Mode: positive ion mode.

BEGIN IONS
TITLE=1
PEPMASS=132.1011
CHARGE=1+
58.066 100 C3H8N+ (loss of C3H6O2)
132.101 76 precursor
59.074 51
73.029 27 C3H5O2+ (loss of C3H9N)
60.080 19
51.939 11
107.051 9
77.037 5
106.078 5
55.019 4 C3H3O+ (loss of C3H11NO)
72.078 4
65.038 4
57.058 3
61.003 3
116.069 3
79.056 3
74.058 3
END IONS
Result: Ion C6H14NO2+, likely [M+H]+ of C6H13NO2; structure open. Retention time: 12 s.
Candidates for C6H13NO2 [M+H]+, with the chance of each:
- Beta-alanine betaine, C[N+](C)(C)CCC(=O)[O-], p=55%
- none of these, p=45%

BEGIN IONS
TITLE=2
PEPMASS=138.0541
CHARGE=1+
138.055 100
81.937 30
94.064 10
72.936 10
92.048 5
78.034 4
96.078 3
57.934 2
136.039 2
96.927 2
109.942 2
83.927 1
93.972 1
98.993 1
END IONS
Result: Composition C7H8NO2+; not identified further. A better scan would help confirm this. Retention time: 17 s.

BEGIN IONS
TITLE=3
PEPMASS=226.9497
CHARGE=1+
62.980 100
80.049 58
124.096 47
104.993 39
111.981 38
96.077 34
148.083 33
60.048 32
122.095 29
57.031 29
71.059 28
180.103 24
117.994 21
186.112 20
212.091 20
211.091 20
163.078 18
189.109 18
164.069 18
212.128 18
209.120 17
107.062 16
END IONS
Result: Reads as salt cluster ion (C3HO4F3Na3+). A better scan would help confirm this. Retention time: 21 s.

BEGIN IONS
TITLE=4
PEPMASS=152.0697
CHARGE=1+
134.060 100 C8H8NO+ (loss of H2O)
135.030 79
110.034 46
77.038 32 C6H5+ (loss of C2H5NO2)
109.052 32
108.044 29 C6H6NO+ (loss of C2H4O)
79.053 23 C6H7+ (loss of C2H3NO2)
106.065 15 C7H8N+ (loss of CH2O2)
95.059 15
81.055 15
94.063 13
80.049 12 C5H6N+ (loss of C3H4O2)
124.076 12 C7H10NO+ (loss of CO)
135.064 12
123.069 11
110.084 9
55.029 9
136.032 9
83.058 7
96.079 6 C6H10N+ (loss of C2O2)
55.052 6
68.047 6
END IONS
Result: Ion C8H10NO2+, likely [M+H]+ of C8H9NO2; structure open. A better scan would help confirm this. Retention time: 21 s.
Candidates, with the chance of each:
- Loroquine, O=C1CCn2ccc(CO)c21 as [M+H]+, p=19%
- pyridoxine, Cc1ncc(CO)c(CO)c1O as [M+H-H2O]+, p=3%
- none of these, p=78%

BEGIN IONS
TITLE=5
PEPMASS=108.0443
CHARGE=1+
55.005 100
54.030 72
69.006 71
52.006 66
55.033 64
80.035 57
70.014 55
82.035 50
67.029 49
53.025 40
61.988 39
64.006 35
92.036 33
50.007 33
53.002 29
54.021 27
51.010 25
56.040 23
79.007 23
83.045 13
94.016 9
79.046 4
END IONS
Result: Best ion formula, uncertain: C6H6NO+. A better scan would help confirm this. Some main peaks are unassigned, so the spectrum may be mixed. Retention time: 23 s.

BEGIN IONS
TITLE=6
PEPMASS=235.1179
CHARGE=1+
110.057 100
70.054 66
82.038 64 C3H4N3+ (loss of C8H11NO2)
93.030 32
83.046 26
72.066 25
81.032 25
111.059 17
121.063 13
146.069 13 C8H8N3+ (loss of C3H7NO2)
55.042 11
143.052 11
145.061 10
125.059 9 C7H9O2+ (loss of C4H6N4)
178.064 9
135.040 8
69.024 8
103.940 8
114.933 7
56.036 6
119.073 6
92.046 6
END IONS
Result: [M+H]+ of C11H14N4O2; best candidate, uncertain: Cyclo(his-pro), O=C1C(Cc2cnc[nH]2)N=C(O)C2CCCN12. Likely class: Carboxylic acids and derivatives. A better scan would help confirm this. Retention time: 23 s.
Candidates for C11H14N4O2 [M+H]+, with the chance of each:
- Cyclo(his-pro), O=C1C(Cc2cnc[nH]2)N=C(O)C2CCCN12, p=54%
- none of these, p=46%

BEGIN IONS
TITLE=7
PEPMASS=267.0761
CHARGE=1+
203.061 100 C9H12N2NaS+ (loss of CH2O2 + H2O)
204.062 29
205.072 28
173.074 23 C7H13N2OS+ (loss of C3H3NaO2)
197.983 21
240.005 20
137.054 16
236.187 13
210.097 11
110.033 10
242.087 9
166.046 8 C6H9NNaO3+ (loss of C4H7NS)
224.949 8
95.045 7
214.880 6
221.017 5
END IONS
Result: Best ion formula, uncertain: C10H16N2NaO3S+. A better scan would help confirm this. Retention time: 26 s.
Candidates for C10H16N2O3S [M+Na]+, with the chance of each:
- Cyclo(L-Pro-OMet), C[S+]([O-])CCC1NC(=O)C2CCCN2C1=O, p=26%
- none of these, p=74%

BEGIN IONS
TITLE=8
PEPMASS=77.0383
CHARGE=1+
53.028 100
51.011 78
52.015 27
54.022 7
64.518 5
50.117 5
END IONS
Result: Best ion formula, uncertain: C6H5+. Some main peaks are unassigned, so the spectrum may be mixed. Retention time: 26 s.

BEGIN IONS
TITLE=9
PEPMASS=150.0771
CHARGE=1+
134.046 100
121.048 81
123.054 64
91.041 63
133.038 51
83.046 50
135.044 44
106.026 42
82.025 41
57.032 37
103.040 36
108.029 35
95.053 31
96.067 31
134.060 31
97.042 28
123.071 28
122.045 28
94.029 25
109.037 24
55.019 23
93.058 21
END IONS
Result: Best ion formula, uncertain: C6H8N5+. Retention time: 28 s.

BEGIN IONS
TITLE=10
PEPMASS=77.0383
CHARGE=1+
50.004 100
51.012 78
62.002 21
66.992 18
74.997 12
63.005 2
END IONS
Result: Best ion formula, uncertain: C6H5+. May be an in-source fragment. Some main peaks are unassigned, so the spectrum may be mixed. Retention time: 28 s.

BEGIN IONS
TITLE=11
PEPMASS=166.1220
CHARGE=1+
77.026 100
91.042 34
103.039 25
70.051 15
51.012 14
104.042 12
65.025 11
133.068 7
53.025 7
79.041 6
92.049 6 C6H6N+ (loss of C4H10O)
121.055 5
95.053 5
135.051 5
66.032 4
117.037 4
102.032 4
93.054 4
94.047 3
70.983 3
124.074 3
95.019 3
END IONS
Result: Best ion formula, uncertain: C10H16NO+. A better scan would help confirm this. Retention time: 30 s.

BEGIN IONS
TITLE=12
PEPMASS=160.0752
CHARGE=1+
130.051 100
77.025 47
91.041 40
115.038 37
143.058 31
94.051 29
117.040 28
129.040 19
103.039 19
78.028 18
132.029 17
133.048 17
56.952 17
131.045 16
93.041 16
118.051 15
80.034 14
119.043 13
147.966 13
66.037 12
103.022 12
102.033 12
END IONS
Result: Composition C10H10NO+; not identified further. A better scan would help confirm this. Some main peaks are unassigned, so the spectrum may be mixed. Retention time: 33 s.

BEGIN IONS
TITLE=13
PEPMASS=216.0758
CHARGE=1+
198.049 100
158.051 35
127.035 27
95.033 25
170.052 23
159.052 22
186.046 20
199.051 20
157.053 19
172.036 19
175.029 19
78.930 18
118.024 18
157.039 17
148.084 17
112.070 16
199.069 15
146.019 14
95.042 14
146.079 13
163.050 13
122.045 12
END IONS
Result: Best ion formula, uncertain: C11H10N3O2+. A better scan would help confirm this. Some main peaks are unassigned, so the spectrum may be mixed. Retention time: 33 s.

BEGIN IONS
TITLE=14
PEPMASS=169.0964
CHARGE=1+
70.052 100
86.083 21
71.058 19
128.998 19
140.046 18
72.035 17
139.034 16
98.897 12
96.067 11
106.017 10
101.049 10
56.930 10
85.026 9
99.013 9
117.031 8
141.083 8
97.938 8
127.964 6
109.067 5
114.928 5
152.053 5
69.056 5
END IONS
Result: Best ion formula, uncertain: C8H13N2O2+. A better scan would help confirm this. Retention time: 35 s.

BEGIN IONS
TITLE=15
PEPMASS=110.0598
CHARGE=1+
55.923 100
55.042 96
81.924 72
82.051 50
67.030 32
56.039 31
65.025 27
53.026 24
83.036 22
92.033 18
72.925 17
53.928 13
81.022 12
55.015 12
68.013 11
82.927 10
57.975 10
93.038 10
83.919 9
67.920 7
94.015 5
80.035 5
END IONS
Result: Best ion formula, uncertain: C6H8NO+. Some main peaks are unassigned, so the spectrum may be mixed. Retention time: 35 s.

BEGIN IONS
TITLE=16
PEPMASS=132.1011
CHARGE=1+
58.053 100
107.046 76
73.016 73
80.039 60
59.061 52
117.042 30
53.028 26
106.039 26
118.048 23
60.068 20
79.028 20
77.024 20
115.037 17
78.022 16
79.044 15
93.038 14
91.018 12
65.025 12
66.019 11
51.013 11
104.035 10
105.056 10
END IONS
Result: Best ion formula, uncertain: C6H14NO2+. Some main peaks are unassigned, so the spectrum may be mixed. Retention time: 37 s.

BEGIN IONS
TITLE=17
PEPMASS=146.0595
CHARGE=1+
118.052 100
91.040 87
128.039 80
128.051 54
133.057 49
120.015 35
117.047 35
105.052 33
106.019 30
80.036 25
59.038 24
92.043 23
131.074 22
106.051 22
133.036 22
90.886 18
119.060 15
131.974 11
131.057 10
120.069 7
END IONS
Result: Best ion formula, uncertain: C9H8NO+. A better scan would help confirm this. Retention time: 41 s.

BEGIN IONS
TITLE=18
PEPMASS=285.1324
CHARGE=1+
110.058 100
212.103 26
257.123 19
268.092 19
120.066 19
166.048 16
82.040 14 C3H4N3+
111.062 14
209.045 7
240.095 7
83.045 6
132.065 5
113.028 5
241.106 5 C13H13N4O+ (loss of C2H4O)
161.957 5
138.053 4
260.975 4
213.114 4 C12H13N4+ (loss of C3H4O2)
98.044 4
227.997 3
121.021 3
81.020 3
END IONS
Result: Tentatively CYCLO(-HIS-PHE), O=C1NC(Cc2cnc[nH]2)C(=O)NC1Cc1ccccc1 or a related isomer (C15H16N4O2, [M+H]+). Likely class: Carboxylic acids and derivatives. A better scan would help confirm this. Retention time: 42 s.
Candidates, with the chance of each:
- CYCLO(-HIS-PHE), O=C1NC(Cc2cnc[nH]2)C(=O)NC1Cc1ccccc1 as [M+H]+, p=65%
- Phe-his, NC(Cc1ccccc1)C(=O)NC(Cc1cnc[nH]1)C(=O)O as [M+H-H2O]+, p=9%
- none of these, p=26%

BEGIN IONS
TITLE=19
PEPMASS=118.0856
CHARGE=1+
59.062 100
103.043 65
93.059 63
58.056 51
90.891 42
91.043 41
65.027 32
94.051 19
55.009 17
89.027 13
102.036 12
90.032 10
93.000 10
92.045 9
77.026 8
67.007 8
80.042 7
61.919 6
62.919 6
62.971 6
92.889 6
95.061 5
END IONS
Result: Best ion formula, uncertain: C5H12NO2+. A better scan would help confirm this. Retention time: 48 s.

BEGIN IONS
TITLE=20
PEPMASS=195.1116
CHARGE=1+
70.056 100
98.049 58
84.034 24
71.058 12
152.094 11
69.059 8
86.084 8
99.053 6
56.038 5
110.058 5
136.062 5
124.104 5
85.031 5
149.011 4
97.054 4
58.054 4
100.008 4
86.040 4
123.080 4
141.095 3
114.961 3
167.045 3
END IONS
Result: Best ion formula, uncertain: C10H15N2O2+. A better scan would help confirm this. Some main peaks are unassigned, so the spectrum may be mixed. Retention time: 50 s.

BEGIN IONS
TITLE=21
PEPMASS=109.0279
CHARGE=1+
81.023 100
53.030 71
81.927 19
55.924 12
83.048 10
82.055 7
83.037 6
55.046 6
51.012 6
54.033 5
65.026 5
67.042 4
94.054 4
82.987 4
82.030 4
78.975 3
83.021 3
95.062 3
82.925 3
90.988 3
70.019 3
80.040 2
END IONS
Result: Composition C6H5O2+; not identified further. A better scan would help confirm this. Some main peaks are unassigned, so the spectrum may be mixed. Retention time: 51 s.

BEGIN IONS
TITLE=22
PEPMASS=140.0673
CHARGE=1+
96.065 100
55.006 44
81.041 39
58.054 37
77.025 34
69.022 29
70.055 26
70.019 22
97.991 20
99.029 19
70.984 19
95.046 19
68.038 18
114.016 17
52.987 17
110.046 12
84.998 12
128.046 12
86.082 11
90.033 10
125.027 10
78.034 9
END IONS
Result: Best ion formula, uncertain: C5H11NNaO2+. A better scan would help confirm this. Some main peaks are unassigned, so the spectrum may be mixed. Retention time: 54 s.

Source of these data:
Sample origin: Antarctic bacteria
Mass spectrometer: Agilent QTOF
Title: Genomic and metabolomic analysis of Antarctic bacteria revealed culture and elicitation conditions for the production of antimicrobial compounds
Keywords: Metabolome, Antarctic, Bacteria
Repository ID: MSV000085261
